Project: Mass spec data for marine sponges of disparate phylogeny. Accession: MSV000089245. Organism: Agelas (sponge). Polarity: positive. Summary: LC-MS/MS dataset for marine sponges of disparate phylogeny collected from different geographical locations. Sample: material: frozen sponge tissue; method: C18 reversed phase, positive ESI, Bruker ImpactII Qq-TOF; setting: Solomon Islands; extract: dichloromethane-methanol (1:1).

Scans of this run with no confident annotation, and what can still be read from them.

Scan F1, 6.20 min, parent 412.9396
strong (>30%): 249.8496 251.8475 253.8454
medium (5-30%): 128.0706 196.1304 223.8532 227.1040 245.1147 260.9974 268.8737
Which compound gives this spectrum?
Fragments with one fitting formula: 128.0706 C6H10NO2+.

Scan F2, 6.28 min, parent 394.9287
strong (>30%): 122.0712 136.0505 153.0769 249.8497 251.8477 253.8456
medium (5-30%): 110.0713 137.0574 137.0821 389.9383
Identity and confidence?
Not annotated.

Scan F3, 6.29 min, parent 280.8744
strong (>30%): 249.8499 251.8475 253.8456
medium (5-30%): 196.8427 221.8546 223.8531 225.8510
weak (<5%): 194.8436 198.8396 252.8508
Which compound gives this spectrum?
Reads as inorganic or metal-containing ion.

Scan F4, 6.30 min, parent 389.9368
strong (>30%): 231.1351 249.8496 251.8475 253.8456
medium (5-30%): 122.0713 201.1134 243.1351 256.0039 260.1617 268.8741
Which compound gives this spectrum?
Best ion formula, uncertain: C11H12Br2N5O+. The selected precursor is its M+2 isotope peak.

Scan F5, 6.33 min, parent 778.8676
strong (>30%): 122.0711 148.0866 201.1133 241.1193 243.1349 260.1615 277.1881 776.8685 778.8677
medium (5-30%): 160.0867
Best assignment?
Fragments with one fitting formula: 148.0866 C8H10N3+.

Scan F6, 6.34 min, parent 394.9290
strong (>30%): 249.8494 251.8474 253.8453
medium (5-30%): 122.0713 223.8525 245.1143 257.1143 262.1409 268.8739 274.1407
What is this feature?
Unassigned.

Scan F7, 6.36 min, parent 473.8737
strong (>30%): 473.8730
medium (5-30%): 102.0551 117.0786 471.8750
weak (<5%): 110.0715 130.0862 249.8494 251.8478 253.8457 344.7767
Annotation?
Fragments with one fitting formula: 130.0862 C6H12NO2+, 102.0551 C4H8NO2+.

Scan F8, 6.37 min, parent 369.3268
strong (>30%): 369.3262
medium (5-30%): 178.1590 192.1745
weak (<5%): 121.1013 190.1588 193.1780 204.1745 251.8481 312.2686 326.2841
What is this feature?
Ion C25H41N2+, likely [M+H]+ of C25H40N2; structure open.
Peak assignments: 121.1013: C9H13+; 178.1590: C12H20N+; 190.1588: C13H20N+; 192.1745: C13H22N+; 204.1745: C14H22N+; 312.2686: C22H34N+ (loss of C3H7N); 326.2841: C23H36N+ (loss of C2H5N); 369.3262: C25H41N2+ precursor
Structure candidates for C25H40N2 [M+H]+, most likely first: Haliclonadiamine, C1=CC2C(CC3CCCCC32)NCCCNC2CC3CCCCC3C2C=C1, p=13%; other, p=87%

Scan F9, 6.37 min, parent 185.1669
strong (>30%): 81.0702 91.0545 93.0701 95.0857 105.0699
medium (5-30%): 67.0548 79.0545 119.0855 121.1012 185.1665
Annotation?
Fragments with one fitting formula: 95.0857 C7H11+, 81.0702 C6H9+, 67.0548 C5H7+.

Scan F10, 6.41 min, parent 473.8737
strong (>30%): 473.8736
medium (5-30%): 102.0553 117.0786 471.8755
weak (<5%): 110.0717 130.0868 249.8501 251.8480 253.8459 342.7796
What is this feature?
Fragments with one fitting formula: 130.0868 C6H12NO2+, 102.0553 C4H8NO2+.

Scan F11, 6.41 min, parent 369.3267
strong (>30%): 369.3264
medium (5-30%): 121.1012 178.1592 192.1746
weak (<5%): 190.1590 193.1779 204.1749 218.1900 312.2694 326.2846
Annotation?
Ion C25H41N2+, likely [M+H]+ of C25H40N2; structure open.
Peak assignments: 121.1012: C9H13+; 178.1592: C12H20N+; 190.1590: C13H20N+; 192.1746: C13H22N+; 204.1749: C14H22N+; 218.1900: C15H24N+; 312.2694: C22H34N+ (loss of C3H7N); 326.2846: C23H36N+ (loss of C2H5N); 369.3264: C25H41N2+ precursor
Structure candidates for C25H40N2 [M+H]+, most likely first: Haliclonadiamine, C1=CC2C(CC3CCCCC32)NCCCNC2CC3CCCCC3C2C=C1, p=13%; other, p=87%

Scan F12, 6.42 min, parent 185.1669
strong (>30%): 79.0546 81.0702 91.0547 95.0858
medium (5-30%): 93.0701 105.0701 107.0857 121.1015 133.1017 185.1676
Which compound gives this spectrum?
Fragments with one fitting formula: 95.0858 C7H11+, 81.0702 C6H9+.

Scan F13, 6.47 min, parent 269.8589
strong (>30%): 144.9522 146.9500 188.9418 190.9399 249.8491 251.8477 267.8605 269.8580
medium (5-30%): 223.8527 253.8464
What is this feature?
Reads as inorganic or metal-containing ion.

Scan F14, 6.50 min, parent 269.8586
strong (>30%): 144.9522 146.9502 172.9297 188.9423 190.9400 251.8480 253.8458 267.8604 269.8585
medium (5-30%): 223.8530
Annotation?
Reads as inorganic or metal-containing ion.

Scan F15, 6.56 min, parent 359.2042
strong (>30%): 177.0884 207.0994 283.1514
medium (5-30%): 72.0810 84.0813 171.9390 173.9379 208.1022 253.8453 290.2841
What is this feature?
Composition C14H27N6O5+; not identified further.
Peak assignments: 72.0810: C4H10N+; 84.0813: C5H10N+; 177.0884: C7H9N6+; 207.0994: C10H13N3O2+•; 283.1514: C11H19N6O3+ (loss of C3H8O2)
Structure candidates for C14H28N6O6 [M+H-H2O]+, most likely first: COCN(CO)c1nc(N(COC)COC)nc(N(COC)COC)n1, p=30%; other, p=70%

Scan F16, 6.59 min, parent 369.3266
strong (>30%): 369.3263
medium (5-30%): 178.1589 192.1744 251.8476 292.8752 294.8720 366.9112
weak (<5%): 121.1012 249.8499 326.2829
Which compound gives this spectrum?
Ion C25H41N2+, likely [M+H]+ of C25H40N2; structure open. A better scan would help confirm this.
Peak assignments: 121.1012: C9H13+; 178.1589: C12H20N+; 192.1744: C13H22N+; 326.2829: C23H36N+ (loss of C2H5N); 369.3263: C25H41N2+ precursor
Structure candidates for C25H40N2 [M+H]+, most likely first: Haliclonadiamine, C1=CC2C(CC3CCCCC32)NCCCNC2CC3CCCCC3C2C=C1, p=7%; 1,4-bis(2-adamantyl)-1,4-diazepane, C1CN(C2C3CC4CC(C3)CC2C4)CCN(C2C3CC4CC(C3)CC2C4)C1, p=4%; 1,3-bis(1-tricyclo[5.3.1.03,9]undecanyl)imidazolidine, C1CC2CC3CC(N4CCN(C56CC7CCCC(C5)C(C7)C6)C4)(C2)CC3C1, p=4%; other, p=85%

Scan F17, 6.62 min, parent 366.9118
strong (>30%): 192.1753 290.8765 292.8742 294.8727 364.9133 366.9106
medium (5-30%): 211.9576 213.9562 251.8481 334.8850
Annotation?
Reads as inorganic or metal-containing ion.

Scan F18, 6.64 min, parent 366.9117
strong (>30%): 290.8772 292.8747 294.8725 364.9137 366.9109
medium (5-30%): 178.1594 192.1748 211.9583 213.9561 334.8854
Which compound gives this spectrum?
Reads as inorganic or metal-containing ion.

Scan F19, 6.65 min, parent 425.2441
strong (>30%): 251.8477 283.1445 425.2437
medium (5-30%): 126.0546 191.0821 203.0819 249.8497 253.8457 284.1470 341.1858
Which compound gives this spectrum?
Fragments with one fitting formula: 126.0546 C6H8NO2+.

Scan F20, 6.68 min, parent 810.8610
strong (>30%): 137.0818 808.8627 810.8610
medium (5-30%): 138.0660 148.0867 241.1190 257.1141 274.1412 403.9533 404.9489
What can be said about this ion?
Fragments with one fitting formula: 148.0867 C8H10N3+.

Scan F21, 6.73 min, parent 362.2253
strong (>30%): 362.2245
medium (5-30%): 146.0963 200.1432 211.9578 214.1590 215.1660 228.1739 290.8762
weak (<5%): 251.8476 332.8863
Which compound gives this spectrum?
Fragments with one fitting formula: 146.0963 C10H12N+.

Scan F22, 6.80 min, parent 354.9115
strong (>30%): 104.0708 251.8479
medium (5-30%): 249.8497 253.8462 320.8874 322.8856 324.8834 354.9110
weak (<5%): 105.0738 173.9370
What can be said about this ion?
Reads as inorganic or metal-containing ion.

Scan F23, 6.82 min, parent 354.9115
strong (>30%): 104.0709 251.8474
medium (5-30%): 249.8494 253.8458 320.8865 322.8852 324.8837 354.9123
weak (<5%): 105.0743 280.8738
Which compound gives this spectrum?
Reads as inorganic or metal-containing ion.

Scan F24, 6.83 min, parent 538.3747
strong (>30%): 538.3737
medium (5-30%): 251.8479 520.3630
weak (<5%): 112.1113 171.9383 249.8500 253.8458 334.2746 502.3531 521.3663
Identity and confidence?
Neutral losses: H2O to 520.3630, 2 H2O to 502.3531. Fragments with one fitting formula: 112.1113 C7H14N+.

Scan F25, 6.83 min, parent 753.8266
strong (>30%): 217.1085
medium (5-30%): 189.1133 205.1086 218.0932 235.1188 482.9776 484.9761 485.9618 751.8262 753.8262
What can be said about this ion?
Unassigned.

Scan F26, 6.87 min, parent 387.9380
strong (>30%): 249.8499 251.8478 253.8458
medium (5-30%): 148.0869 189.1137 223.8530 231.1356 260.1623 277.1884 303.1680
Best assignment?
Best ion formula, uncertain: C11H12Br2N5O+.

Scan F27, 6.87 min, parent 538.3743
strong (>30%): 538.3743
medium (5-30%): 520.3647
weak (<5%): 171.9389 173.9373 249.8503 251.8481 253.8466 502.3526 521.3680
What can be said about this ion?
Neutral losses: H2O to 520.3647, 2 H2O to 502.3526.

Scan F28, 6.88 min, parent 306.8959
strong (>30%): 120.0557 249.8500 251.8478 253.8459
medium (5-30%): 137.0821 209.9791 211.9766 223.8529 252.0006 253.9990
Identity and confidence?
Unknown.

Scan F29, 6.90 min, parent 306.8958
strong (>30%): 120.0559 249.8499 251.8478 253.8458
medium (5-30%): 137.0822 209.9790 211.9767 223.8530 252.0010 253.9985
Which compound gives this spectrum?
Not annotated.

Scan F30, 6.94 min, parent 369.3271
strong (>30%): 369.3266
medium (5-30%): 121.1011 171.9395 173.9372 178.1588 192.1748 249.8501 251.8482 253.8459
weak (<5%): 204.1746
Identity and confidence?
Best ion formula, uncertain: C25H41N2+. A better scan would help confirm this.

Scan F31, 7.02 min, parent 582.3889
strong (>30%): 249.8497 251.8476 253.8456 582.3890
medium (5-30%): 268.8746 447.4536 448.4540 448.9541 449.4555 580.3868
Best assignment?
Unknown.

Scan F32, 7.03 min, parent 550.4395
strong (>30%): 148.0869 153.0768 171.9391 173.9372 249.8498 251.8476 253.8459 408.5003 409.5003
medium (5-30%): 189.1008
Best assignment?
Fragments with one fitting formula: 153.0768 C6H9N4O+.

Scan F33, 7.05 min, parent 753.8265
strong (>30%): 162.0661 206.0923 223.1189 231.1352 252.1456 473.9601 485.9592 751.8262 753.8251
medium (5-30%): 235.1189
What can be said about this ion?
Not annotated.

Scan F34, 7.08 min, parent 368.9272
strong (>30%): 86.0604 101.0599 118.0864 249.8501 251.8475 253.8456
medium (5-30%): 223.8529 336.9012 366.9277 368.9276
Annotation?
Neutral losses: CH4O to 336.9012. Fragments with one fitting formula: 118.0864 C5H12NO2+, 101.0599 C5H9O2+, 86.0604 C4H8NO+.
